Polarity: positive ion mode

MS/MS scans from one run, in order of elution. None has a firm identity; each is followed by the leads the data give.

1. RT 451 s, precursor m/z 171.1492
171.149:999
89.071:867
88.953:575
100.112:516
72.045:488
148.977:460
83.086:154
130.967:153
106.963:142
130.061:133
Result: Ion C9H19N2O+, likely [M+H]+ of C9H18N2O; structure open. Confidence 0.89.
Chance of each structure for C9H18N2O [M+H]+: 3-Cyclohexyl-1,1-dimethylurea, CN(C)C(=O)NC1CCCCC1 (0.32); 1-Cyclohexyl-3-ethylurea, CCNC(=O)NC1CCCCC1 (0.04); other (0.64)
Assigned peaks: 171.149 = C9H19N2O+ (precursor); 100.112 = C6H14N+; 89.071 = C3H9N2O+; 83.086 = C6H11+; 72.045 = C3H6NO+

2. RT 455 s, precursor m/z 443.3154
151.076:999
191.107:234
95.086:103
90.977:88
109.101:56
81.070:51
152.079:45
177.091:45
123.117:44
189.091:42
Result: Tentatively COc1cc(C)c2c(c1)CCC(C)(CCC=C(C)CCC=C(C)CCCC(C)C(=O)O)O2 or a related isomer (C28H42O4, [M+H]+). Class: Prenol lipids. Confidence 0.52.
Chance of each structure for C28H42O4 [M+H]+: CC(=CCCC1(C)CCc2c(C)c(O)cc(C)c2O1)CCC=C(C)CCCC(C)C(=O)O (0.14); CC(=CCCC1(C)CCc2cc(O)c(C)c(C)c2O1)CCC=C(C)CCCC(C)C(=O)O (in silico) (0.10); COC(=O)C(C)CCCC(C)=CCCC(C)=CCCC1(C)CCc2cc(O)cc(C)c2O1 (0.08); COc1cc(C)c2c(c1)CCC(C)(CCC=C(C)CCC=C(C)CCCC(C)C(=O)O)O2 (0.07); other (0.61)
Assigned peaks: 191.107 = C12H15O2+; 189.091 = C12H13O2+; 177.091 = C11H13O2+; 151.076 = C9H11O2+; 123.117 = C9H15+; 109.101 = C8H13+; 95.086 = C7H11+; 81.070 = C6H9+

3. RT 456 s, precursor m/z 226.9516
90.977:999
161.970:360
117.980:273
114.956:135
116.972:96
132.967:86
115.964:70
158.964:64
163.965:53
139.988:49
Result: Reads as inorganic or metal-containing ion. Confidence 0.80.

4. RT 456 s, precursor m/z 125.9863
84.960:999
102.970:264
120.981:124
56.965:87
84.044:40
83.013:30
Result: Likely calcium adduct ion: CaC3H4NO2+. Confidence 0.65.

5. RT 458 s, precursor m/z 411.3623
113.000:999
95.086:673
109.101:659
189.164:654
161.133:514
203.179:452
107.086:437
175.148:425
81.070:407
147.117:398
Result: The ion is C29H47O+. Confidence 1.00.
Assigned peaks: 203.179 = C15H23+; 189.164 = C14H21+; 175.148 = C13H19+; 161.133 = C12H17+; 147.117 = C11H15+; 109.101 = C8H13+; 107.086 = C8H11+; 95.086 = C7H11+; 81.070 = C6H9+

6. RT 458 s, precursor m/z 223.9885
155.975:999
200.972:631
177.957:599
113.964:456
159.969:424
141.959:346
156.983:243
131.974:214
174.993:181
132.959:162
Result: Reads as inorganic or metal-containing ion. Confidence 0.80.

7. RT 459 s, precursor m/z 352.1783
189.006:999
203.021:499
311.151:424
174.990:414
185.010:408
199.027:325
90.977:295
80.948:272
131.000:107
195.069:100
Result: Reads as metal adduct ion. Confidence 0.76.

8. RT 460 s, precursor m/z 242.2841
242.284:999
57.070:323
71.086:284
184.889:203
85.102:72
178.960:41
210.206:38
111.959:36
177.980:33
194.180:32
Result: The ion is C16H36N+. This scan alone may not settle the call. Confidence 0.97.
Assigned peaks: 242.284 = C16H36N+ (precursor); 85.102 = C6H13+; 71.086 = C5H11+; 57.070 = C4H9+

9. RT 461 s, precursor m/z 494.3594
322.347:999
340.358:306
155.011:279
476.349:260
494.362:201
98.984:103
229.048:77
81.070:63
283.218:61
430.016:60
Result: Likely the lipid LPE O-20:1 (C25H52NO6P, [M+H]+). Confidence 0.87.
Assigned peaks: 494.362 = C25H53NO6P+ (precursor); 476.349 = C25H51NO5P+; 340.358 = C22H46NO+; 322.347 = C22H44N+; 155.011 = C3H8O5P+; 98.984 = H4O4P+; 81.070 = C6H9+

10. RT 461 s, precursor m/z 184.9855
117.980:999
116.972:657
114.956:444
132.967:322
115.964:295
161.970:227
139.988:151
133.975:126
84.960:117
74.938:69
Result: Reads as inorganic or metal-containing ion. Confidence 0.80.

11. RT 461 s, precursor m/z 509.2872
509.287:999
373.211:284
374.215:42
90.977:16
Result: The ion is C29H42NaO6+. Another ion of the same compound would help confirm this.

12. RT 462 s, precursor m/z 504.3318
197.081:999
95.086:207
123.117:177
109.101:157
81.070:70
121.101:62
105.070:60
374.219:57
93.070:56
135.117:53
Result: Ion C29H46NO6+, likely [M+NH4]+ of C29H42O6; structure open. Confidence 0.86.
Assigned peaks: 197.081 = C10H13O4+; 135.117 = C10H15+; 123.117 = C9H15+; 121.101 = C9H13+; 109.101 = C8H13+; 105.070 = C8H9+; 95.086 = C7H11+; 93.070 = C7H9+; 81.070 = C6H9+

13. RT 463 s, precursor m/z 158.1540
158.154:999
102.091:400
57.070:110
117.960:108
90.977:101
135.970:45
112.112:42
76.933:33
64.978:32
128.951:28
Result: Ion C9H20NO+, likely [M+H]+ of C9H19NO; structure open. Confidence 0.87.
Assigned peaks: 158.154 = C9H20NO+ (precursor); 112.112 = C7H14N+; 102.091 = C5H12NO+; 57.070 = C4H9+

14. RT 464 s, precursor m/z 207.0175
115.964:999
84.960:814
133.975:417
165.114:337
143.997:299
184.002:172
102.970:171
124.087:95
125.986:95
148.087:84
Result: Reads as inorganic or metal-containing ion. This scan alone may not settle the call. Confidence 0.78.

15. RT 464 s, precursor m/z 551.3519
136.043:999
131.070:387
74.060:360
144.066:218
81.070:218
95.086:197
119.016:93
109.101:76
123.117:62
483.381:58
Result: Formula candidates: C30H51N2O5S+ (81% of fragment height). If C30H51N2O5S+: assigned ions: 144.066 C6H10NO3+, 136.043 C4H10NO2S+, 131.070 C6H11O3+, 123.117 C9H15+, 119.016 C4H7O2S+, 109.101 C8H13+, 95.086 C7H11+, 81.070 C6H9+, 74.060 C3H8NO+.

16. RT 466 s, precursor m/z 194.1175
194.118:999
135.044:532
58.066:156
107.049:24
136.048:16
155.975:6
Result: Tentatively (4-carboxyphenyl)methyl-trimethylazanium, C[N+](C)(C)Cc1ccc(C(=O)O)cc1 (C11H16NO2, [M]+). Confidence 0.58.
Chance of each structure for C11H16NO2 [M]+: (4-carboxyphenyl)methyl-trimethylazanium, C[N+](C)(C)Cc1ccc(C(=O)O)cc1 (0.58); (3-carboxyphenyl)methyl-trimethylazanium, C[N+](C)(C)Cc1cccc(C(=O)O)c1 (0.06); other (0.36)
Assigned peaks: 194.118 = C11H16NO2+ (precursor); 135.044 = C8H7O2+; 107.049 = C7H7O+; 58.066 = C3H8N+

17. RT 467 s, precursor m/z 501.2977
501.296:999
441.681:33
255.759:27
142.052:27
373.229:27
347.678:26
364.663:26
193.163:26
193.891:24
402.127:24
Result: Ion formula probably C31H42NaO4+. Another ion of the same compound would help confirm this.

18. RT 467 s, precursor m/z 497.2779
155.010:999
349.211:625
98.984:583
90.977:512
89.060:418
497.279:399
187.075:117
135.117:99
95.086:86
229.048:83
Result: Ion formula probably C28H43NaO4P+. Another ion of the same compound would help confirm this.

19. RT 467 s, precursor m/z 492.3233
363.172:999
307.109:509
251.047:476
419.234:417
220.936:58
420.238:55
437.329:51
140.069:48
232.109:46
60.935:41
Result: Tentatively bis(2,4-ditert-butylphenyl) hydrogen phosphate, CC(C)(C)c1ccc(OP(=O)(O)Oc2ccc(C(C)(C)C)cc2C(C)(C)C)c(C(C)(C)C)c1 (C28H43O4P, [M+NH4]+). Class: Organic phosphoric acids and derivatives. Confidence 0.63.
Chance of each structure for C28H43O4P [M+NH4]+: bis(2,4-ditert-butylphenyl) hydrogen phosphate, CC(C)(C)c1ccc(OP(=O)(O)Oc2ccc(C(C)(C)C)cc2C(C)(C)C)c(C(C)(C)C)c1 (0.63); bis(2,6-ditert-butylphenyl) hydrogen phosphate, CC(C)(C)c1cccc(C(C)(C)C)c1OP(=O)(O)Oc1c(C(C)(C)C)cccc1C(C)(C)C (0.04); bis(3,5-ditert-butylphenyl) hydrogen phosphate, CC(C)(C)c1cc(OP(=O)(O)Oc2cc(C(C)(C)C)cc(C(C)(C)C)c2)cc(C(C)(C)C)c1 (0.03); other (0.30)
Assigned peaks: 419.234 = C24H36O4P+; 363.172 = C20H28O4P+; 307.109 = C16H20O4P+; 251.047 = C12H12O4P+

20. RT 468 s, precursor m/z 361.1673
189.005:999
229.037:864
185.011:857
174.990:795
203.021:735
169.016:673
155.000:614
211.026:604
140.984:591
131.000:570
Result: Reads as metal adduct ion. Confidence 0.87.

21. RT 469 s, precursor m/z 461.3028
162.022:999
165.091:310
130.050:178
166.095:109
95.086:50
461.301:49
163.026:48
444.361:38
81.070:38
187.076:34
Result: Ion formula probably C24H46O6P+. Another ion of the same compound would help confirm this. Confidence 0.55.
Assigned peaks: 461.301 = C24H46O6P+ (precursor); 165.091 = C10H13O2+; 95.086 = C7H11+

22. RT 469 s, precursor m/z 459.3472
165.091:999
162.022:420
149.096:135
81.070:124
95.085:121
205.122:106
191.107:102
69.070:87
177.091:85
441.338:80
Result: Ion C29H47O4+, likely [M+H]+ of C29H46O4; structure open. Confidence 0.71.
Chance of each structure for C29H46O4 [M+H]+: CC(=CCCC(C)CCCC(C)CCCC1(C)CCc2c(C)c(O)c(C)c(C)c2O1)C(=O)O (in silico) (0.14); Cc1c(C)c2c(c(C=O)c1O)CCC(C)(C(=O)CCC(C)CCCC(C)CCCC(C)C)O2 (0.10); other (0.76)
Assigned peaks: 441.338 = C29H45O3+; 205.122 = C13H17O2+; 191.107 = C12H15O2+; 177.091 = C11H13O2+; 165.091 = C10H13O2+; 149.096 = C10H13O+; 95.085 = C7H11+; 81.070 = C6H9+; 69.070 = C5H9+

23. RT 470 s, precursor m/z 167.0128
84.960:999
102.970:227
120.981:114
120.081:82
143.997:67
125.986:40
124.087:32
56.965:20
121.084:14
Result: Likely calcium adduct ion: CaC5H7N2O2+. Confidence 0.86.

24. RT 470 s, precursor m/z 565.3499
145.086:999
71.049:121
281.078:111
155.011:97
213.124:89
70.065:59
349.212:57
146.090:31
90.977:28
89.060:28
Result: Ion formula probably C28H54O9P+.
Assigned peaks: 281.078 = C10H18O7P+; 155.011 = C3H8O5P+; 145.086 = C7H13O3+; 71.049 = C4H7O+

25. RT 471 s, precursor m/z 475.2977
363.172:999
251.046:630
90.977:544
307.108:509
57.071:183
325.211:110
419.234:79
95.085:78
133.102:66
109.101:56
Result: Tentatively bis(2,4-ditert-butylphenyl) hydrogen phosphate, CC(C)(C)c1ccc(OP(=O)(O)Oc2ccc(C(C)(C)C)cc2C(C)(C)C)c(C(C)(C)C)c1 (C28H43O4P, [M+H]+). Confidence 0.55.
Chance of each structure for C28H43O4P [M+H]+: bis(2,4-ditert-butylphenyl) hydrogen phosphate, CC(C)(C)c1ccc(OP(=O)(O)Oc2ccc(C(C)(C)C)cc2C(C)(C)C)c(C(C)(C)C)c1 (0.55); other (0.45)
Assigned peaks: 419.234 = C24H36O4P+; 363.172 = C20H28O4P+; 307.108 = C16H20O4P+; 251.046 = C12H12O4P+; 133.102 = C10H13+; 109.101 = C8H13+; 95.085 = C7H11+; 57.071 = C4H9+

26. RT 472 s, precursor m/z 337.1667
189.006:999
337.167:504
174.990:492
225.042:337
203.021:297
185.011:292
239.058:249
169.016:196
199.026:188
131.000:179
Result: Reads as metal adduct ion. Confidence 0.88.

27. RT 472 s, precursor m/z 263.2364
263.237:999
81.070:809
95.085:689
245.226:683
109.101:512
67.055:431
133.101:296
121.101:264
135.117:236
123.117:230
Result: The ion is C18H31O+. Confidence 1.00.
Assigned peaks: 263.237 = C18H31O+ (precursor); 245.226 = C18H29+; 135.117 = C10H15+; 133.101 = C10H13+; 123.117 = C9H15+; 121.101 = C9H13+; 109.101 = C8H13+; 95.085 = C7H11+; 81.070 = C6H9+; 67.055 = C5H7+

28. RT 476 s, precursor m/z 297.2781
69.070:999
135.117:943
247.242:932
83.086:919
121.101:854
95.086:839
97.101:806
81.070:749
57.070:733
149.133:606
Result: A weak lead: FA 18:1 methyl ester, C19H36O2, [M+H]+. Confidence 0.65.
Assigned peaks: 247.242 = C18H31+; 149.133 = C11H17+; 135.117 = C10H15+; 121.101 = C9H13+; 97.101 = C7H13+; 95.086 = C7H11+; 83.086 = C6H11+; 81.070 = C6H9+; 69.070 = C5H9+; 57.070 = C4H9+

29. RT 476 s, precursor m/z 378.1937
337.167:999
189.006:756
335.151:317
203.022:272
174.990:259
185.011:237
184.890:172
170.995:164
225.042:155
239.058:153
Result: Reads as metal adduct ion. Confidence 0.69.

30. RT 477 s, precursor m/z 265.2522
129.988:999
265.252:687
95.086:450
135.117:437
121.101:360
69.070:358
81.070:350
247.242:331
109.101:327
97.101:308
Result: Ion formula probably C18H33O+. Confidence 0.58.
Assigned peaks: 265.252 = C18H33O+ (precursor); 247.242 = C18H31+; 135.117 = C10H15+; 121.101 = C9H13+; 109.101 = C8H13+; 97.101 = C7H13+; 95.086 = C7H11+; 81.070 = C6H9+; 69.070 = C5H9+

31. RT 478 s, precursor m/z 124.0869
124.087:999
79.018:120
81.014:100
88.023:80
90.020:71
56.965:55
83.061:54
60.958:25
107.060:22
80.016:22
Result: The ion is C6H10N3+.

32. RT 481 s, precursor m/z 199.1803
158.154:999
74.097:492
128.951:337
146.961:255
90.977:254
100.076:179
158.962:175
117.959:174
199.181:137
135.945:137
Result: Ion formula probably C11H23N2O+. Confidence 0.64.
Assigned peaks: 199.181 = C11H23N2O+ (precursor); 158.154 = C9H20NO+; 100.076 = C5H10NO+; 74.097 = C4H12N+

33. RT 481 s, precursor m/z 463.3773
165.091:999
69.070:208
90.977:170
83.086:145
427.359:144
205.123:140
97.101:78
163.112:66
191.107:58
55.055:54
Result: Tentatively Cc1c(C)c2c(c(C)c1O)CCC(C)(CCCC(C)CCCC(C)(O)CCCC(C)(C)O)O2 or a related isomer (C29H50O4, [M+H]+). Confidence 0.52.
Chance of each structure for C29H50O4 [M+H]+: Cc1c(C)c2c(c(C)c1O)CCC(C)(CCCC(C)CCCC(C)(O)CCCC(C)(C)O)O2 (0.39); Cc1c(C)c2c(c(C)c1O)CCC(C)(CCCC(C)CC(O)CC(C)CCCC(C)(C)O)O2 (0.06); other (0.55)
Assigned peaks: 427.359 = C29H47O2+; 205.123 = C13H17O2+; 191.107 = C12H15O2+; 165.091 = C10H13O2+; 163.112 = C11H15O+; 97.101 = C7H13+; 83.086 = C6H11+; 69.070 = C5H9+; 55.055 = C4H7+

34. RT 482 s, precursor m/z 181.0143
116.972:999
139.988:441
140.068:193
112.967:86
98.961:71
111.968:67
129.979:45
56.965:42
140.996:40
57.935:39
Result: Reads as inorganic or metal-containing ion. Confidence 0.80.
